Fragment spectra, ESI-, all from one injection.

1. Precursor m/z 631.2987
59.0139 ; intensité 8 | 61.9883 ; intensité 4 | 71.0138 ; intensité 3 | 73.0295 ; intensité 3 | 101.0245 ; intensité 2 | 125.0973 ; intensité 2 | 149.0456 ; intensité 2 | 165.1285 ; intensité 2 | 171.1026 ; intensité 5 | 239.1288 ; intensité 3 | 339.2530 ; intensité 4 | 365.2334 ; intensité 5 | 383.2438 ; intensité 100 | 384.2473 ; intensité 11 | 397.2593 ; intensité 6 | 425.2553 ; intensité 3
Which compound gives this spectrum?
C30H47O14-; most likely C30H48O14 as [M-H]-. No structure assigned. Energy setting: 27.5.
Peak formulas, by exact mass: 397.2593: C22H37O6- | 383.2438: C21H35O6- | 365.2334: C21H33O5- | 171.1026: C9H15O3- | 59.0139: C2H3O2-

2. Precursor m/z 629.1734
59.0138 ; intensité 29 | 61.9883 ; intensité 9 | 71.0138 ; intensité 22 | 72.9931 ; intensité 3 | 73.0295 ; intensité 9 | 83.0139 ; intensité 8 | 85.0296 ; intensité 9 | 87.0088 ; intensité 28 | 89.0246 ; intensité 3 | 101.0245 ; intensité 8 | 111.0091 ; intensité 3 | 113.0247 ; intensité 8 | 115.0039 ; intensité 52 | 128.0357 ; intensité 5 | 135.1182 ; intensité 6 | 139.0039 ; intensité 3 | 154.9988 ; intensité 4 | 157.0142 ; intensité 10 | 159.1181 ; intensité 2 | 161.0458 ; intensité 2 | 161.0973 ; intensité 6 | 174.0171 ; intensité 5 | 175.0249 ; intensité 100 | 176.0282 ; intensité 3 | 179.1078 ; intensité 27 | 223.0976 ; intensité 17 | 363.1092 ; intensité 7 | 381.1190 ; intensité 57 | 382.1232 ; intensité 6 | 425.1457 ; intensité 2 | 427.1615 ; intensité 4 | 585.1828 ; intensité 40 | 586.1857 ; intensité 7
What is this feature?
Neutral losses: CO2 to 585.1828. Tentative formulas, best first: C27H33O17-, score 0.73. Top candidate: [M-H]- of C27H34O17. Under C27H33O17-: main product ions: 585.1828 C26H33O15-, 381.1190 C18H21O9-, 363.1092 C18H19O8-, 223.0976 C12H15O4-, 179.1078 C11H15O2-, 175.0249 C6H7O6-, 161.0973 C11H13O-, 157.0142 C6H5O5-, 135.1182 C10H15-, 115.0039 C4H3O4-, 113.0247 C5H5O3-, 101.0245 C4H5O3-, 87.0088 C3H3O3-, 85.0296 C4H5O2-, 83.0139 C4H3O2-, 73.0295 C3H5O2-, 71.0138 C3H3O2-, 59.0138 C2H3O2-. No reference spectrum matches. Energy setting: 27.5.

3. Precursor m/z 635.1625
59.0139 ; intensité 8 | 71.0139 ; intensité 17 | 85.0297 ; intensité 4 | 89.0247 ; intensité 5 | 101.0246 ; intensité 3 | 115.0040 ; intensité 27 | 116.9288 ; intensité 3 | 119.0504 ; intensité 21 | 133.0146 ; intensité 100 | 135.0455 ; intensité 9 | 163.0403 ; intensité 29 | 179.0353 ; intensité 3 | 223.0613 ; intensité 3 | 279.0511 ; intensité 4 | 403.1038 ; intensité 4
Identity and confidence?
C29H31O16-; most likely C29H32O16 as [M-H]-. No structure assigned. Energy setting: 27.5.
Peak formulas, by exact mass: 163.0403: C9H7O3- | 135.0455: C8H7O2- | 133.0146: C4H5O5- | 119.0504: C8H7O- | 115.0040: C4H3O4- | 89.0247: C3H5O3- | 71.0139: C3H3O2- | 59.0139: C2H3O2-

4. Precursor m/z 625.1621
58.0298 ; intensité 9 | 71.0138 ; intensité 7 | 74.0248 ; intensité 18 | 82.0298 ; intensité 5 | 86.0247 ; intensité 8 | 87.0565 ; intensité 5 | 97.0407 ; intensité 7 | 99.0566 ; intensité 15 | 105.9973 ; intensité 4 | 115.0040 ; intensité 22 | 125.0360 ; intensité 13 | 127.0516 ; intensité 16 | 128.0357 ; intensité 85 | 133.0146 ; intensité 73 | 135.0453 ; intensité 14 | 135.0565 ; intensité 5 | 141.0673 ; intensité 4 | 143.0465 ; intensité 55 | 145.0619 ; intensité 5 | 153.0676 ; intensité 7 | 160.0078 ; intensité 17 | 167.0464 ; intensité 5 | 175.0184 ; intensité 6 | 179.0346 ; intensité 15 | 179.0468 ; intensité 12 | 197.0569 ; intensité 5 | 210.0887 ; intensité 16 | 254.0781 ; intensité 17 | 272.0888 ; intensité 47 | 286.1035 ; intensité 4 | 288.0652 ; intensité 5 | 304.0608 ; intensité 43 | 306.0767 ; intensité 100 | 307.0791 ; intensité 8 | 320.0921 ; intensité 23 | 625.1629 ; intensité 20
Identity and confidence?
By mass alone: 143.0465 C5H7N2O3-, 128.0357 C5H6NO3-, 127.0516 C5H7N2O2-, 125.0360 C5H5N2O2-, 115.0040 C4H3O4-, 99.0566 C4H7N2O-, 97.0407 C4H5N2O-, 86.0247 C3H4NO2-, 74.0248 C2H4NO2-, 71.0138 C3H3O2-, 58.0298 C2H4NO-. Commonly read as 74.0248 (glycinate), though other structures fit. No confident formula. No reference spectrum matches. Energy setting: 27.5.

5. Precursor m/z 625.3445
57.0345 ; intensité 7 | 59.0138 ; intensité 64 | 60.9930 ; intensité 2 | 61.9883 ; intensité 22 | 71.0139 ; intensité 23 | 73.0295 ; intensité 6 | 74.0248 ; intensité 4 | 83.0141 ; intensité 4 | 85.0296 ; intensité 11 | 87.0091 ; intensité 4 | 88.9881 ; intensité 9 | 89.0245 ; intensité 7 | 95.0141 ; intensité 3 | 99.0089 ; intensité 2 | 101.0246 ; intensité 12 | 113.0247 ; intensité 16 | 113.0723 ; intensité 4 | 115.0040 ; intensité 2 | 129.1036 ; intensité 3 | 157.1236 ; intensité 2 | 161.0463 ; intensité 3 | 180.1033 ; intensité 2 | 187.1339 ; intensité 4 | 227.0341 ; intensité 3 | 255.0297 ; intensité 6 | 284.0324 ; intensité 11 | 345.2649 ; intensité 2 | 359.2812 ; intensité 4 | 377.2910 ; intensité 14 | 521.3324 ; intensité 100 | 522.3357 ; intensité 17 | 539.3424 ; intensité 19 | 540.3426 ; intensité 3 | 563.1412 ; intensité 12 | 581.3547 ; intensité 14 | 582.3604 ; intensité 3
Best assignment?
Neutral losses: CO2 to 581.3547. By mass alone: 113.0247 C5H5O3-, 101.0246 C4H5O3-, 89.0245 C3H5O3-, 85.0296 C4H5O2-, 73.0295 C3H5O2-, 71.0139 C3H3O2-, 59.0138 C2H3O2-, 57.0345 C3H5O-. Commonly read as 113.0247 (hexuronic acid or hexose fragment), though other structures fit. Tentative formulas, best first: C30H49N4O10-, score 0.09. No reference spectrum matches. Energy setting: 27.5.

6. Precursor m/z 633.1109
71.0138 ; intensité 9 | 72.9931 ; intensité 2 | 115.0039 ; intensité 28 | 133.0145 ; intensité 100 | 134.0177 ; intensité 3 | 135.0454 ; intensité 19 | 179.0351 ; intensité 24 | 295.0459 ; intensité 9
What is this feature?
Tentative composition C28H25O17-. Energy setting: 27.5.
Peak formulas, by exact mass: 295.0459: C13H11O8- | 179.0351: C9H7O4- | 135.0454: C8H7O2- | 133.0145: C4H5O5- | 115.0039: C4H3O4- | 71.0138: C3H3O2-

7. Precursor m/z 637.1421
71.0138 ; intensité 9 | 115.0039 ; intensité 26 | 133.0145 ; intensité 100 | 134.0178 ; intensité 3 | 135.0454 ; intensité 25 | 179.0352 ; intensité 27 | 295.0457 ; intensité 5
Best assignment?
Tentative composition C28H29O17-. Energy setting: 27.5.
Peak formulas, by exact mass: 295.0457: C13H11O8- | 179.0352: C9H7O4- | 135.0454: C8H7O2- | 133.0145: C4H5O5- | 115.0039: C4H3O4- | 71.0138: C3H3O2-

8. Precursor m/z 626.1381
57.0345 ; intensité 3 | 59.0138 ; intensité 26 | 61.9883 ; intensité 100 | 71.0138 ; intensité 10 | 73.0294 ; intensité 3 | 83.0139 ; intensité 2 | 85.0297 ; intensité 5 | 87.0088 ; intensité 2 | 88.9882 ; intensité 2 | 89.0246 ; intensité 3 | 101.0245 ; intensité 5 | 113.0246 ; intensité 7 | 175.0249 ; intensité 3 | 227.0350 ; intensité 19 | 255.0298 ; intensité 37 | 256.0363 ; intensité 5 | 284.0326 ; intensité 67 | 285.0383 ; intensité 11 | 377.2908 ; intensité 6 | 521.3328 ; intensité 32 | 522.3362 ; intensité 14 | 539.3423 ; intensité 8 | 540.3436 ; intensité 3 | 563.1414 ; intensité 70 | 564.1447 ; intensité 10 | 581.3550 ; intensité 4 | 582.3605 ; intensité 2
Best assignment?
By mass alone: 113.0246 C5H5O3-, 101.0245 C4H5O3-, 71.0138 C3H3O2-, 59.0138 C2H3O2-. No confident formula. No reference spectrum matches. Energy setting: 27.5.

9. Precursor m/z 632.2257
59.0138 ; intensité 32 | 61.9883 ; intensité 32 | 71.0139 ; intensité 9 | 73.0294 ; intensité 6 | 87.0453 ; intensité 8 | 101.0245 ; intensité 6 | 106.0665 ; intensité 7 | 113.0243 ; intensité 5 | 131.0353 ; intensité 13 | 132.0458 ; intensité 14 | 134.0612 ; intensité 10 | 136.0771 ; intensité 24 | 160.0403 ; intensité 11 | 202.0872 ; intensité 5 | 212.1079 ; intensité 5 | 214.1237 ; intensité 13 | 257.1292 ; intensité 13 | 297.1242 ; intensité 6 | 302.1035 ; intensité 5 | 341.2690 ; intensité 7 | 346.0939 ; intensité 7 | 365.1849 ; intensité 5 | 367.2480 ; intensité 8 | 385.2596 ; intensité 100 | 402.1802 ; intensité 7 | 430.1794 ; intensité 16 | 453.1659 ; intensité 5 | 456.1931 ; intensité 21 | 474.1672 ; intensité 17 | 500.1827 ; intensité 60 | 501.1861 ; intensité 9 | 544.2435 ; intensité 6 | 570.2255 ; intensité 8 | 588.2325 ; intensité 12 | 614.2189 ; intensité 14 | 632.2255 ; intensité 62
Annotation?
Neutral losses: H2O to 614.2189, C5H8O4 to 500.1827, C6H8O6 to 456.1931. By mass alone: 136.0771 C8H10NO-, 113.0243 C5H5O3-, 106.0665 C7H8N-, 101.0245 C4H5O3-, 87.0453 C4H7O2-, 73.0294 C3H5O2-, 71.0139 C3H3O2-, 59.0138 C2H3O2-. No confident formula. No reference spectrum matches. Energy setting: 27.5.

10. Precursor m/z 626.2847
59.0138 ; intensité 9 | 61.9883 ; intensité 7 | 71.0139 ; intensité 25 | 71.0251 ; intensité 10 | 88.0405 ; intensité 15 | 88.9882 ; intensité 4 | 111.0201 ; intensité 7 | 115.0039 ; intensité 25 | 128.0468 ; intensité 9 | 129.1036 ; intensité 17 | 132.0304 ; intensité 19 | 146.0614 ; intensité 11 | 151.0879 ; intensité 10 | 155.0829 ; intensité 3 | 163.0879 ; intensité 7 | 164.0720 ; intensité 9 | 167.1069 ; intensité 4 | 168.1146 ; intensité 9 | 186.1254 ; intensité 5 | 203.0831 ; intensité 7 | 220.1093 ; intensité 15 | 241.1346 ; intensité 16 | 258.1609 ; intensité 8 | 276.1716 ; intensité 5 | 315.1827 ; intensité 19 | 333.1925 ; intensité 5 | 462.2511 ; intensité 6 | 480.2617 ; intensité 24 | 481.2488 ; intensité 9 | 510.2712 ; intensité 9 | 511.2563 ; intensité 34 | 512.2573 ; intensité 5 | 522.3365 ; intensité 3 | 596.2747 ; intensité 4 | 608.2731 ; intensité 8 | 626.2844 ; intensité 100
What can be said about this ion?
Neutral losses: CH2O to 596.2747. By mass alone: 155.0829 C7H11N2O2-, 151.0879 C8H11N2O-, 129.1036 C6H13N2O-, 115.0039 C4H3O4-, 111.0201 C4H3N2O2-, 88.0405 C3H6NO2-, 71.0251 C2H3N2O-, 71.0139 C3H3O2-, 59.0138 C2H3O2-. No confident formula. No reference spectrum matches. Energy setting: 27.5.

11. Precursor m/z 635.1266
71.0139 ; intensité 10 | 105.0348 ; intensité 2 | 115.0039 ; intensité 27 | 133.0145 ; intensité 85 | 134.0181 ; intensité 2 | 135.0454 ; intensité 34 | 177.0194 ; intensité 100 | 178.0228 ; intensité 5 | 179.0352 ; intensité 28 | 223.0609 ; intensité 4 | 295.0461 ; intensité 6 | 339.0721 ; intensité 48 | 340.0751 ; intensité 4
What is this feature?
Tentative formulas, best first: C28H27O17-, score 0.68. Top candidate: [M-H]- of C28H28O17. Under C28H27O17-: main product ions: 339.0721 C15H15O9-, 295.0461 C13H11O8-, 179.0352 C9H7O4-, 177.0194 C9H5O4-, 135.0454 C8H7O2-, 133.0145 C4H5O5-, 115.0039 C4H3O4-, 71.0139 C3H3O2-. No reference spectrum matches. Energy setting: 27.5.

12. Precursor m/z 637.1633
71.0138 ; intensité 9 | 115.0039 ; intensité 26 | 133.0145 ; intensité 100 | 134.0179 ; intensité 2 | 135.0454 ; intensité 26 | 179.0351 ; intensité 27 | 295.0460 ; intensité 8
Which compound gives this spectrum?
Tentative composition C25H33O19-. Energy setting: 27.5.
Peak formulas, by exact mass: 295.0460: C13H11O8- | 179.0351: C9H7O4- | 135.0454: C8H7O2- | 133.0145: C4H5O5- | 115.0039: C4H3O4- | 71.0138: C3H3O2-

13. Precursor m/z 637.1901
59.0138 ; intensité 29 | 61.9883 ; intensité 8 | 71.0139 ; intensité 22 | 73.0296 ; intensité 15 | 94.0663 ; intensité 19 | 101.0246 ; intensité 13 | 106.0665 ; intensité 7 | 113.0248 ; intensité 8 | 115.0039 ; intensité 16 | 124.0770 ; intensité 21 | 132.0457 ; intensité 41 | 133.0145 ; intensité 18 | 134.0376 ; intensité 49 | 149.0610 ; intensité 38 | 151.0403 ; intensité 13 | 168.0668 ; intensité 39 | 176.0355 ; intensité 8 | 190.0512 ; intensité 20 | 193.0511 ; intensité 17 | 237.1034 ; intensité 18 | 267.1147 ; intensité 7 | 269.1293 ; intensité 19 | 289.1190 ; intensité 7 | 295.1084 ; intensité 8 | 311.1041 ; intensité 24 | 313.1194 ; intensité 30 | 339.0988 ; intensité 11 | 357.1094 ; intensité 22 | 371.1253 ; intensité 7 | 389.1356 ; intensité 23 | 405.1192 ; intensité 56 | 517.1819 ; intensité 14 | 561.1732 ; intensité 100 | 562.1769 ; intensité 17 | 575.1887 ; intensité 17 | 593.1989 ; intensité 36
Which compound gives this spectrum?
By mass alone: 124.0770 C7H10NO-, 115.0039 C4H3O4-, 113.0248 C5H5O3-, 106.0665 C7H8N-, 101.0246 C4H5O3-, 94.0663 C6H8N-, 73.0296 C3H5O2-, 71.0139 C3H3O2-, 59.0138 C2H3O2-. Tentative formulas, best first: C28H33N2O15-, score 0.14. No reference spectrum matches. Energy setting: 27.5.

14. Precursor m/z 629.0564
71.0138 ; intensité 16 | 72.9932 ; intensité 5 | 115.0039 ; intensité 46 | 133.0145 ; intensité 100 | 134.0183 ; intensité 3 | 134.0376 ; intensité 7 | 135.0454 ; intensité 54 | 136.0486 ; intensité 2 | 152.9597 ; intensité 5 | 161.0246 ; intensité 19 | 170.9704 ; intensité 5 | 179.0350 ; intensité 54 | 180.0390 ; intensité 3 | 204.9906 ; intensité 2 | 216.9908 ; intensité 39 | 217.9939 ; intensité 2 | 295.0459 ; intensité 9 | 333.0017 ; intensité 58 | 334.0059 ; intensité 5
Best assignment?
By mass alone: 115.0039 C4H3O4-, 71.0138 C3H3O2-. No confident formula. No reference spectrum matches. Energy setting: 27.5.

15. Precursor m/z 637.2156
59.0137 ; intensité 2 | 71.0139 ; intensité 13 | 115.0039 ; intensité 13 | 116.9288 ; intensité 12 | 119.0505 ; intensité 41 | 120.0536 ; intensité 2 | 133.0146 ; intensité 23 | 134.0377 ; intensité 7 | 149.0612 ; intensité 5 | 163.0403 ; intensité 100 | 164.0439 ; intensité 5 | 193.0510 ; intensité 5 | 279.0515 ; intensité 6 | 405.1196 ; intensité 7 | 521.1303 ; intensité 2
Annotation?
Tentative formulas, best first: C30H37O15-, score 0.53. Top candidate: [M-H]- of C30H38O15. Under C30H37O15-: fragments: 405.1196 C20H21O9-, 279.0515 C13H11O7-, 193.0510 C10H9O4-, 163.0403 C9H7O3-, 149.0612 C9H9O2-, 133.0146 C4H5O5-, 119.0505 C8H7O-, 115.0039 C4H3O4-, 71.0139 C3H3O2-. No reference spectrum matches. Energy setting: 27.5.

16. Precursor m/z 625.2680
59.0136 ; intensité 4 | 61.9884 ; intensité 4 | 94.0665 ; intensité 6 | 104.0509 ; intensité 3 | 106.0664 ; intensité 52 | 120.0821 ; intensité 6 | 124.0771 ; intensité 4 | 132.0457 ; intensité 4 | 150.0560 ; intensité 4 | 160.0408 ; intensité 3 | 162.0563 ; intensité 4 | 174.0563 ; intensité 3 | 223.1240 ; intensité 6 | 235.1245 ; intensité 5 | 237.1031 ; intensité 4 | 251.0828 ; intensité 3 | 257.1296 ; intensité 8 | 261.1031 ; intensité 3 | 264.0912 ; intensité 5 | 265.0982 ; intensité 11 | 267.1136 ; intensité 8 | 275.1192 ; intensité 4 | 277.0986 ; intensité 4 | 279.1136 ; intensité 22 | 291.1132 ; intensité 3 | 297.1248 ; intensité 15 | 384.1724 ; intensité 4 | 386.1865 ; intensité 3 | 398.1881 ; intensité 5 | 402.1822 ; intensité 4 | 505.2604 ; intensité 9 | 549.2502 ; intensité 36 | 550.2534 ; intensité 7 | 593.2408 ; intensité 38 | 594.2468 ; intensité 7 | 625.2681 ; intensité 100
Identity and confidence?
By mass alone: 124.0771 C7H10NO-, 120.0821 C8H10N-, 106.0664 C7H8N-, 94.0665 C6H8N-, 59.0136 C2H3O2-. No confident formula. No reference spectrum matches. Energy setting: 27.5.

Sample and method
Source given for the study: Carica papaya
Acquired on: Q Exactive
Project: Reference metabolome of Carica papaya, several tissues, redundant spectra removed
